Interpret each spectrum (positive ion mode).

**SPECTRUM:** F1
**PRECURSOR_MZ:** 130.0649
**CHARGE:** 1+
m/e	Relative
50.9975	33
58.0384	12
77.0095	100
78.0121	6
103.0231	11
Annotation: The ion is C9H8N+. This scan alone may not settle the call. Much of the strong signal is not assigned to this ion. It comes off at 81 s.

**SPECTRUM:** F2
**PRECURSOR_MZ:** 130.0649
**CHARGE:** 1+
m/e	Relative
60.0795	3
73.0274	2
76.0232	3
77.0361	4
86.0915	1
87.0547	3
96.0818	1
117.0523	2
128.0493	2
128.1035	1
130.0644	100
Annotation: Best ion formula, uncertain: C9H8N+. It comes off at 80 s.

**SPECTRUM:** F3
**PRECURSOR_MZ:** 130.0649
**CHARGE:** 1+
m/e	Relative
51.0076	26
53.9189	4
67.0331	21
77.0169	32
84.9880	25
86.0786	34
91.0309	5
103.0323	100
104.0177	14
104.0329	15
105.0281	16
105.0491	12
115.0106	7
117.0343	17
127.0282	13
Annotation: Best ion formula, uncertain: C9H8N+. This scan alone may not settle the call. It comes off at 82 s.

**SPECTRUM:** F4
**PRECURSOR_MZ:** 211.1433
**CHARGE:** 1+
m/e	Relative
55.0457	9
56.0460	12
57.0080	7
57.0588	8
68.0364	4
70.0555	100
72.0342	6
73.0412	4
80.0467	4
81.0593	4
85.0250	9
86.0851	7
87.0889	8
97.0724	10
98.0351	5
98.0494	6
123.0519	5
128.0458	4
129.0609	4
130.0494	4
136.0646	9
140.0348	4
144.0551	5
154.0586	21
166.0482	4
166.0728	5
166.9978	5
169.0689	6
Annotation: Best ion formula, uncertain: C11H19N2O2+. This scan alone may not settle the call. Much of the strong signal is not assigned to this ion. It comes off at 75 s.

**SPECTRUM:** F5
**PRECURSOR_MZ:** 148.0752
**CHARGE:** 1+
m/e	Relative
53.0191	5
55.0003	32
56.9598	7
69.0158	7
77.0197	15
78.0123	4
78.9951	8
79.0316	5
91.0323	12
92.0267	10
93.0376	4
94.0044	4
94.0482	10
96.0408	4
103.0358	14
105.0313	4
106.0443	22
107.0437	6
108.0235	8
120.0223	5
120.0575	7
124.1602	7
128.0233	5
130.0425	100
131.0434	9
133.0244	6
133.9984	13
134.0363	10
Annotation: Best ion formula, uncertain: C9H10NO+. Much of the strong signal is not assigned to this ion. It comes off at 82 s.

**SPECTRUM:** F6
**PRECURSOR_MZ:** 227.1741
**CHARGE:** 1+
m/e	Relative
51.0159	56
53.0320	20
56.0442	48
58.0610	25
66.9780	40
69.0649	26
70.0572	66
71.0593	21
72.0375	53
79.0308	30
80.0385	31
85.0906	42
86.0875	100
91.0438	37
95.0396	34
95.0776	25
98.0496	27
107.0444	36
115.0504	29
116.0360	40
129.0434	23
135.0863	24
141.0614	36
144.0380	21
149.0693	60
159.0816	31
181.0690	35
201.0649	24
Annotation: Best ion formula, uncertain: C12H23N2O2+. This scan alone may not settle the call. Much of the strong signal is not assigned to this ion. It comes off at 86 s.

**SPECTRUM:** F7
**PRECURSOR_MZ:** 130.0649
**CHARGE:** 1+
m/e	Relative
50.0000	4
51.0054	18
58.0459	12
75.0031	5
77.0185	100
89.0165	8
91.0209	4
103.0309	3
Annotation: Best ion formula, uncertain: C9H8N+. Another ion of the same compound would help confirm this. Much of the strong signal is not assigned to this ion. It comes off at 82 s.

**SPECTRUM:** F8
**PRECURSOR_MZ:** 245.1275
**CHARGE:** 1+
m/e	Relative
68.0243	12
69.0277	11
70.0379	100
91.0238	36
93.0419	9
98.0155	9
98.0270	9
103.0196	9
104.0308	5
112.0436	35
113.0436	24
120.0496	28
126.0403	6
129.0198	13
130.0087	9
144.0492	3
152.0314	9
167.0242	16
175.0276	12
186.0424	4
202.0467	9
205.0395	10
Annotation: Best ion formula, uncertain: C14H17N2O2+. This scan alone may not settle the call. Much of the strong signal is not assigned to this ion. It comes off at 78 s.

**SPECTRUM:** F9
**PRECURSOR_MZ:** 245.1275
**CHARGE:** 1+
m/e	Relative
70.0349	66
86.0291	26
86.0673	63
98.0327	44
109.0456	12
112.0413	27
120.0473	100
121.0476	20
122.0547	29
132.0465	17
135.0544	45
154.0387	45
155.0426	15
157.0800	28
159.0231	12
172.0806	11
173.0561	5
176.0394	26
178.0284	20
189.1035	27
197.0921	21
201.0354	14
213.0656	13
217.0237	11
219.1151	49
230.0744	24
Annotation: Best ion formula, uncertain: C14H17N2O2+. This scan alone may not settle the call. Much of the strong signal is not assigned to this ion. It comes off at 78 s.

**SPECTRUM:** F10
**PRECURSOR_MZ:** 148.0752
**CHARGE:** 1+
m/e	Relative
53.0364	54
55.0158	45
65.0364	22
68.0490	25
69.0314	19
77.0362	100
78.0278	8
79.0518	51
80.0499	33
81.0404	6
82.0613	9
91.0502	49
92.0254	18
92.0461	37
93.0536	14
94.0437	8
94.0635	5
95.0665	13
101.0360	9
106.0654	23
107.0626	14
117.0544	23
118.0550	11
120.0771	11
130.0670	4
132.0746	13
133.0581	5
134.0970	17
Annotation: Likely formula C9H9NO ([M+H]+, ion C9H10NO+). Much of the strong signal is not assigned to this ion. It comes off at 84 s.

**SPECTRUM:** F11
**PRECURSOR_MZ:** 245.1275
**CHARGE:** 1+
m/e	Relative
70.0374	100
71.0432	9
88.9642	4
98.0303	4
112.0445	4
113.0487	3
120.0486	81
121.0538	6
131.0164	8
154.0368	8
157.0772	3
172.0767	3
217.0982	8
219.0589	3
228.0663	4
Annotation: Best ion formula, uncertain: C14H17N2O2+. This scan alone may not settle the call. It comes off at 76 s.

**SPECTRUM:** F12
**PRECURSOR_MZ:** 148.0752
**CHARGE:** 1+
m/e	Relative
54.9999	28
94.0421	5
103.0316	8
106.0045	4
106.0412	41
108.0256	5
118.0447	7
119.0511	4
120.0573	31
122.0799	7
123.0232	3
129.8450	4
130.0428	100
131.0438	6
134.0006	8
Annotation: Best ion formula, uncertain: C9H10NO+. This scan alone may not settle the call. It comes off at 82 s.

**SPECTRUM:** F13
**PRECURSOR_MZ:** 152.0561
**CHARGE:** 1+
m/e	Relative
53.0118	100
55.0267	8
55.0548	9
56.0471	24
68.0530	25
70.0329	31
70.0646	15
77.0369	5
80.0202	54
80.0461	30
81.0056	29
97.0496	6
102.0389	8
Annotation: The ion is C5H6N5O+. This scan alone may not settle the call. Much of the strong signal is not assigned to this ion. It comes off at 79 s.

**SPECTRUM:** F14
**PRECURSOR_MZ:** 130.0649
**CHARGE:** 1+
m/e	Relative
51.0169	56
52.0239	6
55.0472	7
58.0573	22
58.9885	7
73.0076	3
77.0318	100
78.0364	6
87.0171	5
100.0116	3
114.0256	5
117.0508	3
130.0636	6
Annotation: The ion is C9H8N+. This scan alone may not settle the call. Much of the strong signal is not assigned to this ion. It comes off at 86 s.

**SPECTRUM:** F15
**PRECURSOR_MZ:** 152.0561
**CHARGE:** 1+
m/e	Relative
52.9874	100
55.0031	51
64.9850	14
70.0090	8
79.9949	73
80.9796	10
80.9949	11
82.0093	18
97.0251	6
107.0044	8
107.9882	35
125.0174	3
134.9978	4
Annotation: Best ion formula, uncertain: C5H6N5O+. This scan alone may not settle the call. Much of the strong signal is not assigned to this ion. It comes off at 78 s.

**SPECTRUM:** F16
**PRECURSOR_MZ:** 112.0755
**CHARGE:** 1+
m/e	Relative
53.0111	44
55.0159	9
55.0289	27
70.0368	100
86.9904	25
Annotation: Best ion formula, uncertain: C6H10NO+. Much of the strong signal is not assigned to this ion. It comes off at 77 s.

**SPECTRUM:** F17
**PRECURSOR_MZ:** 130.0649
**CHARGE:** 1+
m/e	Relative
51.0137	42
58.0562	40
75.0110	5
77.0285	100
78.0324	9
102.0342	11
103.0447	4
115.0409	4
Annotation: Best ion formula, uncertain: C9H8N+. Much of the strong signal is not assigned to this ion. It comes off at 75 s.

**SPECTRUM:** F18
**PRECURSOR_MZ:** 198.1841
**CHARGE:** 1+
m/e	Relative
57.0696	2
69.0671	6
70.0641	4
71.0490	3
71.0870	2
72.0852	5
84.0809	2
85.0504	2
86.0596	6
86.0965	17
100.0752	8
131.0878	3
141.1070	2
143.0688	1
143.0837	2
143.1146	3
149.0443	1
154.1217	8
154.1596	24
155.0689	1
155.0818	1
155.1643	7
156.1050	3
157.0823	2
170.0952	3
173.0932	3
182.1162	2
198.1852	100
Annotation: Likely formula C12H23NO ([M+H]+, ion C12H24NO+). It comes off at 85 s.
Annotated peaks: 198.1852 = C12H24NO+ precursor | 154.1596 = C10H20N+ | 154.1217 = C9H16NO+ | 100.0752 = C5H10NO+ | 86.0965 = C5H12N+ | 86.0596 = C4H8NO+ | 84.0809 = C5H10N+ | 71.0490 = C4H7O+ | 70.0641 = C4H8N+ | 57.0696 = C4H9+

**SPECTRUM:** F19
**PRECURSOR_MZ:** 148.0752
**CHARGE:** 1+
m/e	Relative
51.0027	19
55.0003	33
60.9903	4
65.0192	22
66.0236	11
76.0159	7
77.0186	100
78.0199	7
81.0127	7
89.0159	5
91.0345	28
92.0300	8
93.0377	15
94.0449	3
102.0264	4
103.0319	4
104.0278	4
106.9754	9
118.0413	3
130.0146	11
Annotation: Best ion formula, uncertain: C9H10NO+. This scan alone may not settle the call. Much of the strong signal is not assigned to this ion. It comes off at 82 s.

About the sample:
Organism: Antarctic bacteria
Mass spectrometer: Agilent QTOF
Treatment: sodium nitroprusside (SNP)
Medium: YES
Data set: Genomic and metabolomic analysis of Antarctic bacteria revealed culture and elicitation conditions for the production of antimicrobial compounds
